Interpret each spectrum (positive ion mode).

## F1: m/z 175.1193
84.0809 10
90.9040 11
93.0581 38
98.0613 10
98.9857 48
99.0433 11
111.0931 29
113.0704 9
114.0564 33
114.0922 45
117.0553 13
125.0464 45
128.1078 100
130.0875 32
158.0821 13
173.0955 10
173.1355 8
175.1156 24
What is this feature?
Ion formula probably C6H15N4O2+. This scan alone may not settle the call. Eluted at 0.5 min.

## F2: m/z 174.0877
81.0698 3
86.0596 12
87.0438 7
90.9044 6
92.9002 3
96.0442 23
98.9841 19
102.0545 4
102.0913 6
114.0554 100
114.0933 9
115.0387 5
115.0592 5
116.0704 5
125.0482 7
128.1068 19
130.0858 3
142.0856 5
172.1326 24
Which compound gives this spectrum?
Composition C6H12N3O3+; not identified further. This scan alone may not settle the call. Eluted at 0.5 min.

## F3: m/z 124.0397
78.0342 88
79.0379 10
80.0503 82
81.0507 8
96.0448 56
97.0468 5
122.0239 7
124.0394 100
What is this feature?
Neutral losses: CO to 96.0448, CO2 to 80.0503, CH2O2 to 78.0342. Likely nicotinic acid, O=C(O)c1cccnc1 (C6H5NO2, [M+H]+). Class: Pyridines and derivatives. Eluted at 0.7 min.
Possible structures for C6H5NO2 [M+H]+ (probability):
  nicotinic acid, O=C(O)c1cccnc1, p=89%
  other, p=11%

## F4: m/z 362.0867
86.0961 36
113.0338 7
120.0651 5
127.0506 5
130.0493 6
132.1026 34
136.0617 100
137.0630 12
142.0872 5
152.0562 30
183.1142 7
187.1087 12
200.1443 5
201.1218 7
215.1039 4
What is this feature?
Fragment formulas: 187.1087 C8H15N2O3+, 183.1142 C9H15N2O2+, 142.0872 C7H12NO2+, 132.1026 C6H14NO2+, 127.0506 C5H7N2O2+, 86.0961 C5H12N+. Likely formula C11H16N5O7P ([M+H]+, ion C11H17N5O7P+). Eluted at 0.8 min.
Possible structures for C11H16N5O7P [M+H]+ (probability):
  COP(=O)(O)OCC1OC(n2cnc3c(N)ncnc32)C(O)C1O, p=30%
  2'-O-methyladenosine 5'-monophosphate, COC1C(O)C(COP(=O)(O)O)OC1n1cnc2c(N)ncnc21, p=5%
  other, p=65%

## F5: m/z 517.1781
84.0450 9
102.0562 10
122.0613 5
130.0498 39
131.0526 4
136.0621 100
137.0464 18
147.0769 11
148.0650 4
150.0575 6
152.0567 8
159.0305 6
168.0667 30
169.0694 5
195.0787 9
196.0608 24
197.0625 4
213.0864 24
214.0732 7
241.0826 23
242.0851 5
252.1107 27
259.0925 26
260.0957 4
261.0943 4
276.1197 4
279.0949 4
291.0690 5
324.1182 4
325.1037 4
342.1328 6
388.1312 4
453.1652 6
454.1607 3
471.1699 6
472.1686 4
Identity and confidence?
Fragments: 259.0925 C10H15N2O6+, 241.0826 C10H13N2O5+, 196.0608 C9H10NO4+, 168.0667 C8H10NO3+, 137.0464 C5H5N4O+, 130.0498 C5H8NO3+. Likely formula C20H28N4O12 ([M+H]+, ion C20H29N4O12+). Class: Carboxylic acids and derivatives. Eluted at 0.9 min.

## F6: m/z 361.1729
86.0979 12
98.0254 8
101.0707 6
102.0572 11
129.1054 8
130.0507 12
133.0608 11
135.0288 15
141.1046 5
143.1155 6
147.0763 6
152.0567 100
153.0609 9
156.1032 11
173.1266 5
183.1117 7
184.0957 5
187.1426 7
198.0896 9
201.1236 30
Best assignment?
Likely formula C14H24N4O7 ([M+H]+, ion C14H25N4O7+). This scan alone may not settle the call. Eluted at 1.0 min.

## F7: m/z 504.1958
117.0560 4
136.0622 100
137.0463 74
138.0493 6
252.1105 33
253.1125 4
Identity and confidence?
Low-mass fragments fit 137.0463 C5H5N4O+, 136.0622 C5H6N5+. Commonly read as 136.0622 (protonated adenine), though other structures fit. Formula: undetermined. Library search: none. Eluted at 1.0 min.

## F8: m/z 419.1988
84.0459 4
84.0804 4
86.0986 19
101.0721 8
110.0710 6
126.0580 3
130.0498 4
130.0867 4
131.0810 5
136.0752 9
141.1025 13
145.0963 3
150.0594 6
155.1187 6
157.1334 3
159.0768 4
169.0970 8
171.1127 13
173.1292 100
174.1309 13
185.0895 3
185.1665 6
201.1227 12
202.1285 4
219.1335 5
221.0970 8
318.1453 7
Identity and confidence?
Low-mass fragments fit 173.1292 C8H17N2O2+, 155.1187 C8H15N2O+, 141.1025 C7H13N2O+, 110.0710 C5H8N3+. Formula: undetermined. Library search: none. Eluted at 2.9 min.

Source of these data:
Sample origin: Kyphosus
MS platform: maXis
Study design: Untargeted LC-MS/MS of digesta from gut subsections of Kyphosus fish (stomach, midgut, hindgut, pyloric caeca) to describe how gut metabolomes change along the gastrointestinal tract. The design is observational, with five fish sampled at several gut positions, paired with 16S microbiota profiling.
Material: gut digesta
Gut section: midgut 4
Method: polar C18, ESI positive, DDA, maXis HD
Extract: 50% MeOH/H2O
Title: Fishgut Samples from Kona June 2019
